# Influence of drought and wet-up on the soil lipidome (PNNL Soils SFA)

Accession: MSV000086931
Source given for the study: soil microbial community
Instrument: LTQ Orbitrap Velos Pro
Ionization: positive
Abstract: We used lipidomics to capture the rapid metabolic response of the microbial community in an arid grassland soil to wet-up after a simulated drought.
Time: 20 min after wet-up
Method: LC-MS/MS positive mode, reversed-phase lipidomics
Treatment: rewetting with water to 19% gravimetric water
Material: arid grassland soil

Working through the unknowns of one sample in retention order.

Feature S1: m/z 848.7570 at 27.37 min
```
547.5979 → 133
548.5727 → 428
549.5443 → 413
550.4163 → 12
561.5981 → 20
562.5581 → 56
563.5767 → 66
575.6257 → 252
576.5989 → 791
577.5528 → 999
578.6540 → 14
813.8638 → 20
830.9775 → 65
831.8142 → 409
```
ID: Tentative composition C53H100NO6+. What was isolated is the M+2 isotope of that ion. Confidence 0.58.

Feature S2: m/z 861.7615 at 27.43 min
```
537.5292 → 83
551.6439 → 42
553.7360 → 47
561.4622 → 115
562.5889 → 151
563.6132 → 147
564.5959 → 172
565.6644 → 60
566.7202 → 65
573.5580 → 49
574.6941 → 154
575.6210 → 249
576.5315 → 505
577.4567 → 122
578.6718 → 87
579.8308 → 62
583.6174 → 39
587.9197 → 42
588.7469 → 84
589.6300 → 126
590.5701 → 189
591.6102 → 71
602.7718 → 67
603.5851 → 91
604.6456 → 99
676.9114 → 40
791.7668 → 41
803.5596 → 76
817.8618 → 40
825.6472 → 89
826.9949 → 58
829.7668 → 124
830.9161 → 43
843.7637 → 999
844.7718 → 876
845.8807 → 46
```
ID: Tentative composition C53H101N2O6+. This ion alone may not settle the call.

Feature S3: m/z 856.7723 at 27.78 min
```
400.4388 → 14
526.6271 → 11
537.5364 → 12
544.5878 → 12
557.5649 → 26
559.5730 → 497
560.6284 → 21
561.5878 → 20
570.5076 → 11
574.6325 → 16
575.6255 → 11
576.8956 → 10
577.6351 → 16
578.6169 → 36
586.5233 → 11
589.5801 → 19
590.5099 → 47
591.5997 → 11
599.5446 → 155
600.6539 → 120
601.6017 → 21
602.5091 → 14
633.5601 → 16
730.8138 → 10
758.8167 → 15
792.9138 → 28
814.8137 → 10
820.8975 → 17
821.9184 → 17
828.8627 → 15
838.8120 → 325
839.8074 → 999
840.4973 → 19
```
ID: Tentative composition C55H102NO5+. This scan alone may not settle the call.

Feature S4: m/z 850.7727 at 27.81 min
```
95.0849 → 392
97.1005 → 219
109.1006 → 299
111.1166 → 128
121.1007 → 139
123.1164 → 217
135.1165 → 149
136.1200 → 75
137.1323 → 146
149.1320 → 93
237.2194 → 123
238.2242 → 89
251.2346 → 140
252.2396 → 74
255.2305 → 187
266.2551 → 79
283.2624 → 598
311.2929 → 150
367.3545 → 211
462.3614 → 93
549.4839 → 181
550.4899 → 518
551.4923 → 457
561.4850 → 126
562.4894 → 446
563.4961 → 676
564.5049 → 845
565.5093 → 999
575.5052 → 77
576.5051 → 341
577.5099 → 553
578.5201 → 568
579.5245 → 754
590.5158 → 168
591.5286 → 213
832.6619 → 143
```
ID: Composition C53H102NO6+; not identified further. What was isolated is the M+2 isotope of that ion.

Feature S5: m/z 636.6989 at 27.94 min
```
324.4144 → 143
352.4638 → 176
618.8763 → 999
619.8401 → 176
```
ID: Reads as inorganic or metal-containing ion. This scan alone may not settle the call. Confidence 0.78.

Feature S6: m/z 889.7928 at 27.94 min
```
429.4462 → 130
443.5245 → 30
447.3986 → 211 C33H51+
561.5772 → 29
563.4780 → 29
566.5914 → 48
567.6285 → 33
575.6069 → 48
576.6547 → 61
578.5474 → 35
588.5861 → 55
589.6247 → 135 C41H81O+
590.5536 → 285
591.6036 → 205 C40H79O2+
592.6633 → 192
593.5332 → 63
601.5768 → 98
602.5669 → 180 C36H76NO5+
603.6586 → 106
604.5861 → 251
605.6409 → 92
606.7064 → 38
611.5123 → 40
618.5647 → 48 C36H76NO6+
632.7031 → 33
633.5488 → 60
651.7050 → 42
821.4761 → 40
830.0304 → 37
831.7847 → 183 C53H103N2O4+
853.7493 → 237 C55H99NO5+•
854.9000 → 63
857.7966 → 48
861.7045 → 44
871.7839 → 999 C55H103N2O5+
872.8004 → 552
```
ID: Tentative composition C55H105N2O6+. This ion alone may not settle the call. Confidence 0.71.

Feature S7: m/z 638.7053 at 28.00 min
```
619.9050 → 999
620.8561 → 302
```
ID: Reads as inorganic or metal-containing ion. This scan alone may not settle the call. Confidence 0.78.

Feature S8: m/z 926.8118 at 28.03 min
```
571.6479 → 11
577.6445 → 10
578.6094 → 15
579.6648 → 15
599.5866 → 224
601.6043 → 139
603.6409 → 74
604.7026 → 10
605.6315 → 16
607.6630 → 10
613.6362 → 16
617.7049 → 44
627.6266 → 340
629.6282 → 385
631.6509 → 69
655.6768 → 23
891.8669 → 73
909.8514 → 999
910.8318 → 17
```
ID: Tentative composition C59H108NO6+.

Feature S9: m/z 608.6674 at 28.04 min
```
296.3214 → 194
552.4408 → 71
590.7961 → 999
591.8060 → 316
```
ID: Tentative composition C41H86NO+.

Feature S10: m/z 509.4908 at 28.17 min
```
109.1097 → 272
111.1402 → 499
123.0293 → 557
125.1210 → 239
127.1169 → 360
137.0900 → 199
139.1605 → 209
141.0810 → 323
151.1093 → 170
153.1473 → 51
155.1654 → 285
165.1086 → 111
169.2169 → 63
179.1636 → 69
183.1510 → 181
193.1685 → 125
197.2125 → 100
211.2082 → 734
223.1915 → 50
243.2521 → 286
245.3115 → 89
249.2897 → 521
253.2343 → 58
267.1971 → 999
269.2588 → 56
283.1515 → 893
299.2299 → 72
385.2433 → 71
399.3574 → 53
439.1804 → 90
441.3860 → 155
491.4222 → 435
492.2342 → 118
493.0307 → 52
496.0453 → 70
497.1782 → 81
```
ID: Tentative composition C33H65O3+. Possibly formed in the source. Some main peaks are unassigned, so the spectrum may be mixed.

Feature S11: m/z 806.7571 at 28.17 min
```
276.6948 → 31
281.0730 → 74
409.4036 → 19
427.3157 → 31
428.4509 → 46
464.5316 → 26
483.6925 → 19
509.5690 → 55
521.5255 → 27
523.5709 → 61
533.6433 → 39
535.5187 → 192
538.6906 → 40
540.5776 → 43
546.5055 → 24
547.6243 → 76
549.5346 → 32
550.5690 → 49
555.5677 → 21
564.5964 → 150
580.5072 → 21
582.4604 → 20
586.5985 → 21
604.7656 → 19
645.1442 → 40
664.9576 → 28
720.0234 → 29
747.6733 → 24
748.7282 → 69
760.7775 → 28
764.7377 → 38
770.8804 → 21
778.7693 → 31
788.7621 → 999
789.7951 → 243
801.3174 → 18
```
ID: Tentative composition C51H100NO5+. This scan alone may not settle the call.

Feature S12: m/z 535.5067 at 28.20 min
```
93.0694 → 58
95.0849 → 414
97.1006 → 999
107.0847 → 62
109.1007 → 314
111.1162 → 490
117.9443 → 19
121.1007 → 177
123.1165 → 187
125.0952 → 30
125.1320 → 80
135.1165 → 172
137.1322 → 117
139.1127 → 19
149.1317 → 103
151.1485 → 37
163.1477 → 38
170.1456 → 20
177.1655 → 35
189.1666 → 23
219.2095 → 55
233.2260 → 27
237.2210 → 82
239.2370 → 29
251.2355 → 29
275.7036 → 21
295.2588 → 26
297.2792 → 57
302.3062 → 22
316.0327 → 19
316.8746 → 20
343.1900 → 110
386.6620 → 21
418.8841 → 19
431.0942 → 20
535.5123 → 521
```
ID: Ranked ion formulas (unconfirmed): C35H67O3+, score 0.83. Under C35H67O3+: fragments: 237.2210 C16H29O+, 219.2095 C16H27+, 149.1317 C11H17+, 137.1322 C10H17+, 135.1165 C10H15+, 125.1320 C9H17+, 123.1165 C9H15+, 121.1007 C9H13+, 111.1162 C8H15+, 109.1007 C8H13+, 107.0847 C8H11+, 97.1006 C7H13+, 95.0849 C7H11+, 93.0694 C7H9+.

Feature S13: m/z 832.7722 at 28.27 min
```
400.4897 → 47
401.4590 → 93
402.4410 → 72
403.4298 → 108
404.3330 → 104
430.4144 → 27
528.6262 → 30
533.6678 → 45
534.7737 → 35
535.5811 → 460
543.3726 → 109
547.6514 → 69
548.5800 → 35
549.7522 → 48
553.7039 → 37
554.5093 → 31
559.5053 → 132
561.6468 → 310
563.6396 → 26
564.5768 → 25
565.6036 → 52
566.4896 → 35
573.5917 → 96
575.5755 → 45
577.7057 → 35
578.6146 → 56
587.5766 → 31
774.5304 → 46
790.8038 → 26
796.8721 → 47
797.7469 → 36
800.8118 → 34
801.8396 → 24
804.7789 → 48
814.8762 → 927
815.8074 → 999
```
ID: Tentative composition C53H102NO5+.

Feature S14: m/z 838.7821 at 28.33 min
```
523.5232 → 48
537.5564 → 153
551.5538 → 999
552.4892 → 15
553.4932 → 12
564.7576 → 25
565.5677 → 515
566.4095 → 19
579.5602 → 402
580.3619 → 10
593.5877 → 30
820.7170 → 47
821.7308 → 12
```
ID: Tentative composition C52H104NO6+.

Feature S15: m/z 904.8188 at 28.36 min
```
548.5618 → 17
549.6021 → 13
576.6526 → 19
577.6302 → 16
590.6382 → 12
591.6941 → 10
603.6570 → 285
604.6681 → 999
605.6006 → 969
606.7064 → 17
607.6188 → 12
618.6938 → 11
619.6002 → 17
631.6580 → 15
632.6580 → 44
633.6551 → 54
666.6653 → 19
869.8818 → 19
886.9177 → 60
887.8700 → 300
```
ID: Tentative composition C57H108NO6+. What was isolated is the M+2 isotope of that ion.

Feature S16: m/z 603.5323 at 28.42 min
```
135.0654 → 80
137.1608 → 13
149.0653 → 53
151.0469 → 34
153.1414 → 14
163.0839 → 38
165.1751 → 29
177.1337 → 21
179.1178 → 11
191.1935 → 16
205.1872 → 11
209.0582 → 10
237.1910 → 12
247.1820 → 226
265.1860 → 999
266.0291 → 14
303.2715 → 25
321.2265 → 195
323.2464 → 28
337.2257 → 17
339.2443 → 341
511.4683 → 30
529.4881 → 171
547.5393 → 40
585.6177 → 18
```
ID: Tentative composition C39H71O4+. Some main peaks are unassigned, so the spectrum may be mixed.
